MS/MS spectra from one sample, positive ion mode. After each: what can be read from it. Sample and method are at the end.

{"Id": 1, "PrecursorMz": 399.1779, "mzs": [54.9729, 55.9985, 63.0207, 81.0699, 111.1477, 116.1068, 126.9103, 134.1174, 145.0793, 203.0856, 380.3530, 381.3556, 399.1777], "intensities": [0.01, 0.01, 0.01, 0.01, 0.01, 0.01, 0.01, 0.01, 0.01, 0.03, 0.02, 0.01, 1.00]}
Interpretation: Ion formula probably C21H28NaO6+. This ion alone may not settle the call. It comes off at 8.7 min. Energy setting: 23.

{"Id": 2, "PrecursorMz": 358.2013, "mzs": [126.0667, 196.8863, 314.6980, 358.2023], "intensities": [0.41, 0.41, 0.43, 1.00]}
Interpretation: Ion formula probably C21H28NO4+. It comes off at 8.7 min. Energy setting: 23.

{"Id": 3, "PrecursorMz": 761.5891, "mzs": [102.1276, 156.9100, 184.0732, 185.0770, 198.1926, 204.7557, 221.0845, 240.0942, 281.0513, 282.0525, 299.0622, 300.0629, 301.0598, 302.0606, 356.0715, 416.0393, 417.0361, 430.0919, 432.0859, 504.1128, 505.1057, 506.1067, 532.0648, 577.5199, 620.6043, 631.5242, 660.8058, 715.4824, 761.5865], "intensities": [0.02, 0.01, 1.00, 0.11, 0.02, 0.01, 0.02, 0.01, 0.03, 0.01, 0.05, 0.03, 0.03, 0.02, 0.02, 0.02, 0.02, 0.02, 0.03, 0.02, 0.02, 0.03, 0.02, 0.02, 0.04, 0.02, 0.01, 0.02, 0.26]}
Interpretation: Likely the lipid PC 34:1 (C42H82NO8P, [M+H]+). The selected precursor is its M+1 isotope peak. It comes off at 8.8 min. Energy setting: 23.

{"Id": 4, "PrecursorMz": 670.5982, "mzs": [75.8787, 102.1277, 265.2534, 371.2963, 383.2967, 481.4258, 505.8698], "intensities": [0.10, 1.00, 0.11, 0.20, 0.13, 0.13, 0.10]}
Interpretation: The ion is C40H80NO6+. Likely class: Glycerolipids. A better scan would help confirm this. It comes off at 8.8 min. Energy setting: 23.
Peak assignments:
481.4258 C30H57O4+
265.2534 C18H33O+

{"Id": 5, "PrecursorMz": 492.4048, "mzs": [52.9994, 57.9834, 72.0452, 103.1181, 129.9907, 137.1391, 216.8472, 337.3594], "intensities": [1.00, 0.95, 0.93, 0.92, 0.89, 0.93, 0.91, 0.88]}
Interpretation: Ion formula probably C30H54NO4+. A better scan would help confirm this. Some main peaks are unassigned, so the spectrum may be mixed. It comes off at 8.8 min. Energy setting: 23.

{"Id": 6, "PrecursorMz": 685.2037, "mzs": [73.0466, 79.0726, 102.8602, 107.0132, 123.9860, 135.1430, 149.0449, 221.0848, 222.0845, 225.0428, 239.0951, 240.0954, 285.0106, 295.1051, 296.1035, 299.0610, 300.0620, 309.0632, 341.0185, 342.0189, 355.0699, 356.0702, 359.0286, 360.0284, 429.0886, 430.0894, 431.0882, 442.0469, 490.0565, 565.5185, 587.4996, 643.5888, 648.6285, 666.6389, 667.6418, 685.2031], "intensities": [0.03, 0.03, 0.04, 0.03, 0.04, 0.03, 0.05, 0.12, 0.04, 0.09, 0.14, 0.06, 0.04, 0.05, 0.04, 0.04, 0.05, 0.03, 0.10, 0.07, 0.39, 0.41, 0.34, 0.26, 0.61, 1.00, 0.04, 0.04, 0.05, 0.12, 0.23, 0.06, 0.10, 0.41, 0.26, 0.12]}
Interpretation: Reads as siloxane background ion. The spectrum may be mixed. It comes off at 8.8 min. Energy setting: 23.

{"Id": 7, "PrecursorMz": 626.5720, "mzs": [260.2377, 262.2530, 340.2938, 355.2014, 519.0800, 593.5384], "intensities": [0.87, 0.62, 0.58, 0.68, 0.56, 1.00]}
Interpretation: The ion is C38H76NO5+. Likely class: Glycerolipids. A better scan would help confirm this. It comes off at 8.8 min. Energy setting: 23.
Peak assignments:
262.2530 C18H32N+
260.2377 C18H30N+

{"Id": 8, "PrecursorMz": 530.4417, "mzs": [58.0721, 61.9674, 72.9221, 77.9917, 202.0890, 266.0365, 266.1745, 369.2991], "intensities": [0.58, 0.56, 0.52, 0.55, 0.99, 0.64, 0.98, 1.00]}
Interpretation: Ion formula probably C30H60NO6+. Some main peaks are unassigned, so the spectrum may be mixed. It comes off at 8.8 min. Energy setting: 23.

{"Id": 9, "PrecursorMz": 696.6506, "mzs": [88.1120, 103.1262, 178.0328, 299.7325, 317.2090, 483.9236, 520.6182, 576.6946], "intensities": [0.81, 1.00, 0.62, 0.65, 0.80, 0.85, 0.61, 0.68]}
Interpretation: Ion formula probably C43H86NO5+. A better scan would help confirm this. It comes off at 8.8 min. Energy setting: 23.

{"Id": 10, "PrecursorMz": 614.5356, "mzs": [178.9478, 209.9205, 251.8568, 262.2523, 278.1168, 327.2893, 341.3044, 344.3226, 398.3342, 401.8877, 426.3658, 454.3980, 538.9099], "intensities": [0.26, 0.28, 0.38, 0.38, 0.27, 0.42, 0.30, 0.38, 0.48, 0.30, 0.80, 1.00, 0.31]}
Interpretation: Ion formula probably C36H72NO6+. A better scan would help confirm this. Some main peaks are unassigned, so the spectrum may be mixed. It comes off at 8.8 min. Energy setting: 23.

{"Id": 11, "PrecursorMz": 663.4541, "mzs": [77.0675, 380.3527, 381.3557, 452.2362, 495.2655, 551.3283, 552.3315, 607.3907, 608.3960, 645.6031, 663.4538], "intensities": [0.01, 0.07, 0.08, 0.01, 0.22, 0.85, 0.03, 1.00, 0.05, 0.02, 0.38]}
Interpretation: Likely Tris(2,4-di-tert-butylphenyl)phosphate, CC(C)(C)c1ccc(OP(=O)(Oc2ccc(C(C)(C)C)cc2C(C)(C)C)Oc2ccc(C(C)(C)C)cc2C(C)(C)C)c(C(C)(C)C)c1 (C42H63O4P, [M+H]+). Likely class: Organic phosphoric acids and derivatives. It comes off at 8.8 min. Energy setting: 23.
Possible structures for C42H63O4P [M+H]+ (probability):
Tris(2,4-di-tert-butylphenyl)phosphate, CC(C)(C)c1ccc(OP(=O)(Oc2ccc(C(C)(C)C)cc2C(C)(C)C)Oc2ccc(C(C)(C)C)cc2C(C)(C)C)c(C(C)(C)C)c1 (78%)
none of these (22%)
Peak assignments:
663.4538 C42H64O4P+ (precursor)
607.3907 C38H56O4P+ (loss of C4H8)
551.3283 C34H48O4P+
495.2655 C30H40O4P+

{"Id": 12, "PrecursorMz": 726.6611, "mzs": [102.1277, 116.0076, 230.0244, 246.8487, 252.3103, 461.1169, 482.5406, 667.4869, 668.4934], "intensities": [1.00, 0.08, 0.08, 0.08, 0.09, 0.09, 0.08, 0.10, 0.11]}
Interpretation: Ion formula probably C44H88NO6+. It comes off at 8.8 min. Energy setting: 23.

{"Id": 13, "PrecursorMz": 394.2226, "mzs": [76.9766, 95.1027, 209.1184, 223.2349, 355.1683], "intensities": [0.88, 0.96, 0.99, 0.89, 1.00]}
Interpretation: Ion formula probably C21H32NO6+. This ion alone may not settle the call. It comes off at 8.9 min. Energy setting: 23.

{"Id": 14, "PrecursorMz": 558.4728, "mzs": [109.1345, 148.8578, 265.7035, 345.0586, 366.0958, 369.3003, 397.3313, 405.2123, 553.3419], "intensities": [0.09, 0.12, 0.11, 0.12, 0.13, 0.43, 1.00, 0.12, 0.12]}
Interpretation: Ion formula probably C32H64NO6+. It comes off at 8.9 min. Energy setting: 23.
Peak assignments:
397.3313 C24H45O4+
369.3003 C22H41O4+

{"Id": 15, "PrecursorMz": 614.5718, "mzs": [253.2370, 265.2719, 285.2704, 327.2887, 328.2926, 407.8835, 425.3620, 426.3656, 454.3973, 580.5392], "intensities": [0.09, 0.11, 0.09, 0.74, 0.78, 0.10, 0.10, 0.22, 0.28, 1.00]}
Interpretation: The ion is C37H76NO5+. It comes off at 8.9 min. Energy setting: 23.

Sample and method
Organism or sample type: Homo sapiens
Mass spectrometer: Thermo Orbitrap Exploris 240
Material: cultured fibroblast cells
Time: 24 hours post infection
Treatment: HCMV infection (TB40/E-GFP)
Strain: HFF-hTERT fibroblasts
Data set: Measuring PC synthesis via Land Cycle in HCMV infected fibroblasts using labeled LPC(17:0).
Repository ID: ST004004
